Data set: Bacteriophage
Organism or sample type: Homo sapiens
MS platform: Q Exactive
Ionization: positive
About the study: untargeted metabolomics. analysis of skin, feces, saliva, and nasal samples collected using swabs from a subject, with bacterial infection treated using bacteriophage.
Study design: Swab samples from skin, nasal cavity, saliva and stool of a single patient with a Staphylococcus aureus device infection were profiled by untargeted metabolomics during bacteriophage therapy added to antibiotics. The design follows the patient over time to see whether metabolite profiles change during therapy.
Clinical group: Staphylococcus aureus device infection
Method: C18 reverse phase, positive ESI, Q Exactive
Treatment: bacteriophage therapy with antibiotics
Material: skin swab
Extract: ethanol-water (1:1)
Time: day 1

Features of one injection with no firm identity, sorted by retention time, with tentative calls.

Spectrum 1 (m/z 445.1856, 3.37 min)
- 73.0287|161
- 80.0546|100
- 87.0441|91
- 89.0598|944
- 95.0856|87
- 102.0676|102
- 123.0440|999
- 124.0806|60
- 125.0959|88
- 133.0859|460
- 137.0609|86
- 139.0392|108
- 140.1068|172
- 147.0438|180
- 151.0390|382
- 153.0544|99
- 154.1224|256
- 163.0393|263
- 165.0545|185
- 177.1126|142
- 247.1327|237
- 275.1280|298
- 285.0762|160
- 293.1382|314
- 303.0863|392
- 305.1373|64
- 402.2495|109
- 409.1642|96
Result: Best ion formula, uncertain: C24H29O8+.
Annotated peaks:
73.0287 = C3H5O2+
87.0441 = C4H7O2+
89.0598 = C4H9O2+
95.0856 = C7H11+
123.0440 = C7H7O2+
125.0959 = C8H13O+
133.0859 = C6H13O3+
139.0392 = C7H7O3+
147.0438 = C9H7O2+
151.0390 = C8H7O3+
153.0544 = C8H9O3+
163.0393 = C9H7O3+
165.0545 = C9H9O3+
177.1126 = C8H17O4+
247.1327 = C15H19O3+
275.1280 = C16H19O4+
285.0762 = C16H13O5+
293.1382 = C16H21O5+
303.0863 = C16H15O6+
305.1373 = C17H21O5+
409.1642 = C24H25O6+

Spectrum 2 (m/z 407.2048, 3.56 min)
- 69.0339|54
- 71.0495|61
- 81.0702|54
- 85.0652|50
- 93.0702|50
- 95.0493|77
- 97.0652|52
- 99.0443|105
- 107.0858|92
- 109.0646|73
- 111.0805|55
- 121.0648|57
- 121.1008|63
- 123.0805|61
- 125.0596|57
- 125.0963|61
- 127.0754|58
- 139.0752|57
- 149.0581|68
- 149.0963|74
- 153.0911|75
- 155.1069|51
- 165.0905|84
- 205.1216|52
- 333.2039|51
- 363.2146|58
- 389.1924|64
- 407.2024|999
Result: Best ion formula, uncertain: C20H32NaO7+. A better scan would help confirm this.
Annotated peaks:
69.0339 = C4H5O+
71.0495 = C4H7O+
81.0702 = C6H9+
85.0652 = C5H9O+
93.0702 = C7H9+
95.0493 = C6H7O+
97.0652 = C6H9O+
99.0443 = C5H7O2+
107.0858 = C8H11+
109.0646 = C7H9O+
111.0805 = C7H11O+
121.0648 = C8H9O+
121.1008 = C9H13+
123.0805 = C8H11O+
125.0596 = C7H9O2+
125.0963 = C8H13O+
127.0754 = C7H11O2+
139.0752 = C8H11O2+
149.0581 = C7H10NaO2+
149.0963 = C10H13O+
153.0911 = C9H13O2+
155.1069 = C9H15O2+
165.0905 = C10H13O2+
205.1216 = C13H17O2+
333.2039 = C18H30NaO4+
363.2146 = C19H32NaO5+
389.1924 = C20H30NaO6+
407.2024 = C20H32NaO7+ (precursor)

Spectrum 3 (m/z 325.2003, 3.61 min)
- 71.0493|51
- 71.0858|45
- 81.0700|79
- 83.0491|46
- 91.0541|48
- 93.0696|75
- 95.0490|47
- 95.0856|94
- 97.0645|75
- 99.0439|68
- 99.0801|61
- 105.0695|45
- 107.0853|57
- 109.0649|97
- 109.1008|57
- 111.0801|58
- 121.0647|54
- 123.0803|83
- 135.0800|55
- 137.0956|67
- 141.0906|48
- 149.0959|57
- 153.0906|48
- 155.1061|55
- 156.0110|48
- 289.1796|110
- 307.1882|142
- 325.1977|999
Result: Mass differences fit 2 H2O to 289.1796. By mass alone: 149.0959 C10H13O+, 141.0906 C8H13O2+, 123.0803 C8H11O+, 121.0647 C8H9O+, 111.0801 C7H11O+, 109.1008 C8H13+, 109.0649 C7H9O+, 107.0853 C8H11+, 105.0695 C8H9+, 99.0801 C6H11O+, 99.0439 C5H7O2+, 97.0645 C6H9O+, 95.0856 C7H11+, 95.0490 C6H7O+, 93.0696 C7H9+, 91.0541 C7H7+, 83.0491 C5H7O+, 81.0700 C6H9+, 71.0858 C5H11+, 71.0493 C4H7O+. Possible markers: 91.0541 (benzyl or tropylium).

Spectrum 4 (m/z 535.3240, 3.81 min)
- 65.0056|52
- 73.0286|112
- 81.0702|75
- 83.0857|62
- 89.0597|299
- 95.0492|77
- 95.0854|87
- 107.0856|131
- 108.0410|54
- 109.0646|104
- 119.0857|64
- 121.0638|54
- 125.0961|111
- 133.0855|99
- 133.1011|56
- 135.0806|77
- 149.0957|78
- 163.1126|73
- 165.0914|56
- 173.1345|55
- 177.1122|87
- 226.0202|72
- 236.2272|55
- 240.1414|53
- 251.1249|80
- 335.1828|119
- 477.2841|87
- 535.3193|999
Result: By mass alone: 165.0914 C10H13O2+, 149.0957 C10H13O+, 135.0806 C9H11O+, 133.1011 C10H13+, 133.0855 C6H13O3+, 125.0961 C8H13O+, 119.0857 C9H11+, 109.0646 C7H9O+, 107.0856 C8H11+, 95.0854 C7H11+, 95.0492 C6H7O+, 89.0597 C4H9O2+, 83.0857 C6H11+, 81.0702 C6H9+, 73.0286 C3H5O2+. Possible markers: 133.0855 (polyethylene glycol unit), 89.0597 (polyethylene glycol unit). Tentative formulas, best first: C28H48NaO8+ (score 0.24, explains 91%).

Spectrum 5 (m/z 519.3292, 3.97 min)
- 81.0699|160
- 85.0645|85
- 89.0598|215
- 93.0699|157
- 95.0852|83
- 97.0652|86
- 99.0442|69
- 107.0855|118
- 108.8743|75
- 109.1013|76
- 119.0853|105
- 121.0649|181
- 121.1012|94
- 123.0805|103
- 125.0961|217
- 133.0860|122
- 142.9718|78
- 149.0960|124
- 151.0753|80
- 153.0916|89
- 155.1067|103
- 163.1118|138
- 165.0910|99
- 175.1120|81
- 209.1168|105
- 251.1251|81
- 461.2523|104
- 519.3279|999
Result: By mass alone: 163.1118 C11H15O+, 155.1067 C9H15O2+, 149.0960 C10H13O+, 133.0860 C6H13O3+, 125.0961 C8H13O+, 123.0805 C8H11O+, 121.1012 C9H13+, 121.0649 C8H9O+, 119.0853 C9H11+, 109.1013 C8H13+, 107.0855 C8H11+, 99.0442 C5H7O2+, 97.0652 C6H9O+, 95.0852 C7H11+, 93.0699 C7H9+, 89.0598 C4H9O2+, 85.0645 C5H9O+, 81.0699 C6H9+. Possible markers: 133.0860 (polyethylene glycol unit), 89.0598 (polyethylene glycol unit).

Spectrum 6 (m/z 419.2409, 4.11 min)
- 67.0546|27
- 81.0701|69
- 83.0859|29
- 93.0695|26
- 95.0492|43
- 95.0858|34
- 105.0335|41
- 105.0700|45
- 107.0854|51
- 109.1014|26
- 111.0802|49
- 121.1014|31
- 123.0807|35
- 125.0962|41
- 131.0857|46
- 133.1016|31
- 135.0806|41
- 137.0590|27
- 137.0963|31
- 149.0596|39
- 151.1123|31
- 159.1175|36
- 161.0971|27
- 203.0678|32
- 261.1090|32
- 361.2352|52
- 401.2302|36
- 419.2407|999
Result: Ion C22H36NaO6+, likely [M+Na]+ of C22H36O6; structure open. A better scan would help confirm this.
Annotated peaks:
67.0546 = C5H7+
81.0701 = C6H9+
83.0859 = C6H11+
93.0695 = C7H9+
95.0492 = C6H7O+
95.0858 = C7H11+
105.0335 = C7H5O+
105.0700 = C8H9+
107.0854 = C8H11+
109.1014 = C8H13+
111.0802 = C7H11O+
121.1014 = C9H13+
123.0807 = C8H11O+
125.0962 = C8H13O+
131.0857 = C10H11+
133.1016 = C10H13+
135.0806 = C9H11O+
137.0590 = C8H9O2+
137.0963 = C9H13O+
149.0596 = C9H9O2+
151.1123 = C10H15O+
159.1175 = C12H15+
161.0971 = C11H13O+
203.0678 = C10H12NaO3+
261.1090 = C13H18NaO4+
361.2352 = C20H34NaO4+
401.2302 = C22H34NaO5+
419.2407 = C22H36NaO6+ (precursor)

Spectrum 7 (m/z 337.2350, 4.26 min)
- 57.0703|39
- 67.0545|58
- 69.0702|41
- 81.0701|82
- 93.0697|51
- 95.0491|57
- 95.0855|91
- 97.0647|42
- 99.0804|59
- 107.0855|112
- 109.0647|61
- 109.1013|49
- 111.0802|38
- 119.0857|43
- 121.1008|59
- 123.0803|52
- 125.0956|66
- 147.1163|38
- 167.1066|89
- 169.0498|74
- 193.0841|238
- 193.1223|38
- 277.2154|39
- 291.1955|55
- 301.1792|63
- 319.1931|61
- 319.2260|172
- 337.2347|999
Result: Best ion formula, uncertain: C18H34NaO4+.
Annotated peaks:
57.0703 = C4H9+
67.0545 = C5H7+
69.0702 = C5H9+
81.0701 = C6H9+
93.0697 = C7H9+
95.0491 = C6H7O+
95.0855 = C7H11+
97.0647 = C6H9O+
99.0804 = C6H11O+
107.0855 = C8H11+
109.0647 = C7H9O+
109.1013 = C8H13+
111.0802 = C7H11O+
119.0857 = C9H11+
121.1008 = C9H13+
123.0803 = C8H11O+
125.0956 = C8H13O+
147.1163 = C11H15+
167.1066 = C10H15O2+
193.0841 = C9H14NaO3+
277.2154 = C18H29O2+
337.2347 = C18H34NaO4+ (precursor)

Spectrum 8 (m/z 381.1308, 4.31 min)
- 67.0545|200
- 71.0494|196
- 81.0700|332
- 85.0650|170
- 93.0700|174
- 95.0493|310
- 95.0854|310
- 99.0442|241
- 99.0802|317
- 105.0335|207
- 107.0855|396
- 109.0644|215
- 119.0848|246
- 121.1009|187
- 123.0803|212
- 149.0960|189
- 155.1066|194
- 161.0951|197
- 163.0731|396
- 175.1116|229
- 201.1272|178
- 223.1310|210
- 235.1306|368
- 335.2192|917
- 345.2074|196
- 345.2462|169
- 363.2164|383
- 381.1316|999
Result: Best ion formula, uncertain: C20H22NaO6+.
Annotated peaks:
67.0545 = C5H7+
71.0494 = C4H7O+
81.0700 = C6H9+
85.0650 = C5H9O+
93.0700 = C7H9+
95.0493 = C6H7O+
95.0854 = C7H11+
99.0442 = C5H7O2+
99.0802 = C6H11O+
105.0335 = C7H5O+
107.0855 = C8H11+
109.0644 = C7H9O+
119.0848 = C9H11+
121.1009 = C9H13+
123.0803 = C8H11O+
149.0960 = C10H13O+
155.1066 = C9H15O2+
163.0731 = C8H12NaO2+
175.1116 = C12H15O+
201.1272 = C14H17O+
381.1316 = C20H22NaO6+ (precursor)

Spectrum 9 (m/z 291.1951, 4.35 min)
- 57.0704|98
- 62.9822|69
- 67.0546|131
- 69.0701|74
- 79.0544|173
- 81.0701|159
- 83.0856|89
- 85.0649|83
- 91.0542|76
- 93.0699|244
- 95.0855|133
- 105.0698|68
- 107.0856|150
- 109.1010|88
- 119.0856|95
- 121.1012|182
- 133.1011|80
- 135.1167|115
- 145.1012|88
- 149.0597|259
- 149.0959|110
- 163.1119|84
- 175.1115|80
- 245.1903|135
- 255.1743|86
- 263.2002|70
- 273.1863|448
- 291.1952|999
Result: The ion is C18H27O3+.
Annotated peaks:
57.0704 = C4H9+
67.0546 = C5H7+
69.0701 = C5H9+
79.0544 = C6H7+
81.0701 = C6H9+
83.0856 = C6H11+
85.0649 = C5H9O+
91.0542 = C7H7+
93.0699 = C7H9+
95.0855 = C7H11+
105.0698 = C8H9+
107.0856 = C8H11+
109.1010 = C8H13+
119.0856 = C9H11+
121.1012 = C9H13+
133.1011 = C10H13+
135.1167 = C10H15+
145.1012 = C11H13+
149.0597 = C9H9O2+
149.0959 = C10H13O+
163.1119 = C11H15O+
175.1115 = C12H15O+
245.1903 = C17H25O+
255.1743 = C18H23O+
263.2002 = C17H27O2+
291.1952 = C18H27O3+ (precursor)

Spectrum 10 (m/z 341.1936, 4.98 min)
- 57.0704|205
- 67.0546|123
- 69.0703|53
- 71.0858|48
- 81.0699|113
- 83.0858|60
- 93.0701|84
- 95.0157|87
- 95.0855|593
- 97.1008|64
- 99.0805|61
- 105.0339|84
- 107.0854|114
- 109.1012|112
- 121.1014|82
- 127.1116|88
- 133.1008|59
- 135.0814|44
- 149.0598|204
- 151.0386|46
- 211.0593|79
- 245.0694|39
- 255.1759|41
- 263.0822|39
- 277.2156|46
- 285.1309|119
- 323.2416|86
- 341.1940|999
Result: Mass differences fit C4H8 to 285.1309. By mass alone: 151.0386 C8H7O3+, 133.1008 C10H13+, 127.1116 C8H15O+, 121.1014 C9H13+, 109.1012 C8H13+, 107.0854 C8H11+, 99.0805 C6H11O+, 97.1008 C7H13+, 95.0855 C7H11+, 93.0701 C7H9+, 83.0858 C6H11+, 81.0699 C6H9+, 71.0858 C5H11+, 69.0703 C5H9+, 67.0546 C5H7+, 57.0704 C4H9+.

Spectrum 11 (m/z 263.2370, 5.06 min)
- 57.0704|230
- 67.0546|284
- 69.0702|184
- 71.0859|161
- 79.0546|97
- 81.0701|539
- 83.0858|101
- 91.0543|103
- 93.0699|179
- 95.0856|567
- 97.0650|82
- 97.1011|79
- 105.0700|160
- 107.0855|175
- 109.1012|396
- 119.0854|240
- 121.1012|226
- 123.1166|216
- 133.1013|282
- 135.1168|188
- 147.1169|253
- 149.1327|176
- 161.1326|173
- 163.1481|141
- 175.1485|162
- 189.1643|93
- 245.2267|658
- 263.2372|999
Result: The ion is C18H31O+.
Annotated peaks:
57.0704 = C4H9+
67.0546 = C5H7+
69.0702 = C5H9+
71.0859 = C5H11+
79.0546 = C6H7+
81.0701 = C6H9+
83.0858 = C6H11+
91.0543 = C7H7+
93.0699 = C7H9+
95.0856 = C7H11+
97.0650 = C6H9O+
97.1011 = C7H13+
105.0700 = C8H9+
107.0855 = C8H11+
109.1012 = C8H13+
119.0854 = C9H11+
121.1012 = C9H13+
123.1166 = C9H15+
133.1013 = C10H13+
135.1168 = C10H15+
147.1169 = C11H15+
149.1327 = C11H17+
161.1326 = C12H17+
163.1481 = C12H19+
175.1485 = C13H19+
189.1643 = C14H21+
245.2267 = C18H29+
263.2372 = C18H31O+ (precursor)

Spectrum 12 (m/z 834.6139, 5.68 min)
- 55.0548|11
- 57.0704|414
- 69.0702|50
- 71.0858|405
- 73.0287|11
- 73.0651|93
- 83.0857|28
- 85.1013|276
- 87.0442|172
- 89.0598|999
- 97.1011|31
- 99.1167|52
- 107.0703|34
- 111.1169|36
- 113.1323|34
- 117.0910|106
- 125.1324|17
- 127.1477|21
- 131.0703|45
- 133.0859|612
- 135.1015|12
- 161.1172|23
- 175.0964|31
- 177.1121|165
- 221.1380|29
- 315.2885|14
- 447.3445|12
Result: Ion C41H88NO15+, likely [M+NH4]+ of C41H84O15; structure open.
Candidates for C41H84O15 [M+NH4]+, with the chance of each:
CCCCCCCCCCCCCOCCOCCOCCOCCOCCOCCOCCOCCOCCOCCOCCOCCOCCOCCO (0.28)
CC(C)CCCCCCCCCCOCCOCCOCCOCCOCCOCCOCCOCCOCCOCCOCCOCCOCCOCCO (0.06)
not listed (0.66)
Annotated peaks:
57.0704 = C4H9+
69.0702 = C5H9+
71.0858 = C5H11+
73.0651 = C4H9O+
85.1013 = C6H13+
87.0442 = C4H7O2+
89.0598 = C4H9O2+
99.1167 = C7H15+
117.0910 = C6H13O2+
131.0703 = C6H11O3+
133.0859 = C6H13O3+
177.1121 = C8H17O4+

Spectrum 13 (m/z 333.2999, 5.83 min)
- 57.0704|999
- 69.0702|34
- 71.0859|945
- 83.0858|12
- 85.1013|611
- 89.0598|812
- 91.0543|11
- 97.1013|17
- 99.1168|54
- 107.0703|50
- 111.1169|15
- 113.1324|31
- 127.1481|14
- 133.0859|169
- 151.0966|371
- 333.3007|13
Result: Tentatively 2-[2-(2-tridecoxyethoxy)ethoxy]ethanol, CCCCCCCCCCCCCOCCOCCOCCO or a related isomer (C19H40O4, [M+H]+). Likely class: Organooxygen compounds.
Candidates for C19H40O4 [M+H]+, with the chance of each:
2-[2-(2-tridecoxyethoxy)ethoxy]ethanol, CCCCCCCCCCCCCOCCOCCOCCO (0.64)
2-[2-[2-(11-methyldodecoxy)ethoxy]ethoxy]ethanol, CC(C)CCCCCCCCCCOCCOCCOCCO (0.04)
not listed (0.32)
Annotated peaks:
57.0704 = C4H9+
71.0859 = C5H11+
85.1013 = C6H13+
99.1168 = C7H15+
107.0703 = C4H11O3+
151.0966 = C6H15O4+
333.3007 = C19H41O4+ (precursor)

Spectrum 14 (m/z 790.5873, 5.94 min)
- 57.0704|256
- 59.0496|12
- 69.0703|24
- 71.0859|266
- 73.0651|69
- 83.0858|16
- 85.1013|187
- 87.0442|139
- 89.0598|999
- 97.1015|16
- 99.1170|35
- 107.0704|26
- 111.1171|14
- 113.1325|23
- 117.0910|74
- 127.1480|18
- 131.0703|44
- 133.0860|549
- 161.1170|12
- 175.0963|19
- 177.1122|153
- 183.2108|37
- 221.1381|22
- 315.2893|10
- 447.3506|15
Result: Ion C39H84NO14+, likely [M+NH4]+ of C39H80O14; structure open.
Candidates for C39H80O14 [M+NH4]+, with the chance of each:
CCCCCCCCCCCCCOCCOCCOCCOCCOCCOCCOCCOCCOCCOCCOCCOCCOCCO (0.26)
CC(C)CCCCCCCCCCOCCOCCOCCOCCOCCOCCOCCOCCOCCOCCOCCOCCOCCO (0.05)
not listed (0.69)
Annotated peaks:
57.0704 = C4H9+
71.0859 = C5H11+
73.0651 = C4H9O+
85.1013 = C6H13+
87.0442 = C4H7O2+
89.0598 = C4H9O2+
117.0910 = C6H13O2+
131.0703 = C6H11O3+
133.0860 = C6H13O3+
177.1122 = C8H17O4+

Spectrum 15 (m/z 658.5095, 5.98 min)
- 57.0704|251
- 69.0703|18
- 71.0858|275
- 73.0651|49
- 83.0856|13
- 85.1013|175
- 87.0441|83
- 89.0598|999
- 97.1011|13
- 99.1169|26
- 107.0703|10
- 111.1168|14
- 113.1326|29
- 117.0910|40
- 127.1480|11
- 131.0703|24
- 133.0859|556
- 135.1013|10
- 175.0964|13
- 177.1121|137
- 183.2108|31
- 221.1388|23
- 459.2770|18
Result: Tentatively C13-Alcohol-10-ethoxylate, CCCCCCCCCCCCCOCCOCCOCCOCCOCCOCCOCCOCCOCCOCCO or a related isomer (C33H68O11, [M+NH4]+).
Candidates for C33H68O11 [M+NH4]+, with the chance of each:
C13-Alcohol-10-ethoxylate, CCCCCCCCCCCCCOCCOCCOCCOCCOCCOCCOCCOCCOCCOCCO (0.38)
CC(C)CCCCCCCCCCOCCOCCOCCOCCOCCOCCOCCOCCOCCOCCO (0.04)
not listed (0.58)
Annotated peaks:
57.0704 = C4H9+
71.0858 = C5H11+
73.0651 = C4H9O+
85.1013 = C6H13+
87.0441 = C4H7O2+
89.0598 = C4H9O2+
117.0910 = C6H13O2+
133.0859 = C6H13O3+
177.1121 = C8H17O4+

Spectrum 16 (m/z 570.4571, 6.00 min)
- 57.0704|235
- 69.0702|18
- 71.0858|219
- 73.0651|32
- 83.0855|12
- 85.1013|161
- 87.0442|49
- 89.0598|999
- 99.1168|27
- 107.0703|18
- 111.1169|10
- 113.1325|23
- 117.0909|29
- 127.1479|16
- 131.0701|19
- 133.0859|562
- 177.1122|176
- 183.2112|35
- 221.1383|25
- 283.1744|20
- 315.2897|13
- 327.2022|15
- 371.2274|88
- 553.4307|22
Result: Tentatively CCCCCCCCCCCCCOCCOCCOCCOCCOCCOCCOCCOCCO or a related isomer (C29H60O9, [M+NH4]+).
Candidates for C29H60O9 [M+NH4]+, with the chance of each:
CCCCCCCCCCCCCOCCOCCOCCOCCOCCOCCOCCOCCO (0.41)
CC(C)CCCCCCCCCCOCCOCCOCCOCCOCCOCCOCCOCCO (0.10)
not listed (0.49)
Annotated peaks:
57.0704 = C4H9+
71.0858 = C5H11+
85.1013 = C6H13+
87.0442 = C4H7O2+
89.0598 = C4H9O2+
133.0859 = C6H13O3+
177.1122 = C8H17O4+
371.2274 = C16H35O9+

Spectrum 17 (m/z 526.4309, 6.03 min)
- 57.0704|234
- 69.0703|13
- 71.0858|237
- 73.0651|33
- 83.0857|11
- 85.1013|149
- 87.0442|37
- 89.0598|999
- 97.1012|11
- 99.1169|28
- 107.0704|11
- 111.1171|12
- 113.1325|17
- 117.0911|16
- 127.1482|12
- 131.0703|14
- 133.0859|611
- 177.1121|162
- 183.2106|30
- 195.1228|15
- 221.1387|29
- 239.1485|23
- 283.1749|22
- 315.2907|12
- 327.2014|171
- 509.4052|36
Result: Tentatively CCCCCCCCCCCCCOCCOCCOCCOCCOCCOCCOCCO or a related isomer (C27H56O8, [M+NH4]+).
Candidates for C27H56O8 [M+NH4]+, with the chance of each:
CCCCCCCCCCCCCOCCOCCOCCOCCOCCOCCOCCO (0.70)
CC(C)CCCCCCCCCCOCCOCCOCCOCCOCCOCCOCCO (0.04)
not listed (0.26)
Annotated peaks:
57.0704 = C4H9+
71.0858 = C5H11+
85.1013 = C6H13+
327.2014 = C14H31O8+

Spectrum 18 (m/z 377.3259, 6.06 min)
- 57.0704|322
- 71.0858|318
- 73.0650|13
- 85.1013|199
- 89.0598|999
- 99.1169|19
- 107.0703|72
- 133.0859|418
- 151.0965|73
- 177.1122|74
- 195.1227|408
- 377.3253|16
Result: Tentatively 2-[2-[2-(2-tridecoxyethoxy)ethoxy]ethoxy]ethanol, CCCCCCCCCCCCCOCCOCCOCCOCCO or a related isomer (C21H44O5, [M+H]+).
Candidates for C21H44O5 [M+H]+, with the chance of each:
2-[2-[2-(2-tridecoxyethoxy)ethoxy]ethoxy]ethanol, CCCCCCCCCCCCCOCCOCCOCCOCCO (0.58)
not listed (0.42)
Annotated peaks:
57.0704 = C4H9+
71.0858 = C5H11+
85.1013 = C6H13+
107.0703 = C4H11O3+
151.0965 = C6H15O4+
195.1227 = C8H19O5+
377.3253 = C21H45O5+ (precursor)

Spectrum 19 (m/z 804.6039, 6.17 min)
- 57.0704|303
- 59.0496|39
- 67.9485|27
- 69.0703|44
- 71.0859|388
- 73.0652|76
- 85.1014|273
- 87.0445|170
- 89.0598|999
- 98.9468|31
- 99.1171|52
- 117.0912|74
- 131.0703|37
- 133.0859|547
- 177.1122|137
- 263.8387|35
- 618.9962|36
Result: Tentatively CCCCCCCCCCCCCCOCCOCCOCCOCCOCCOCCOCCOCCOCCOCCOCCOCCOCCO or a related isomer (C40H82O14, [M+NH4]+).
Candidates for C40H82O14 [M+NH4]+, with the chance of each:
CCCCCCCCCCCCCCOCCOCCOCCOCCOCCOCCOCCOCCOCCOCCOCCOCCOCCO (0.52)
not listed (0.48)
Annotated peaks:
57.0704 = C4H9+
69.0703 = C5H9+
71.0859 = C5H11+
73.0652 = C4H9O+
85.1014 = C6H13+
87.0445 = C4H7O2+
89.0598 = C4H9O2+
99.1171 = C7H15+
117.0912 = C6H13O2+
133.0859 = C6H13O3+
177.1122 = C8H17O4+
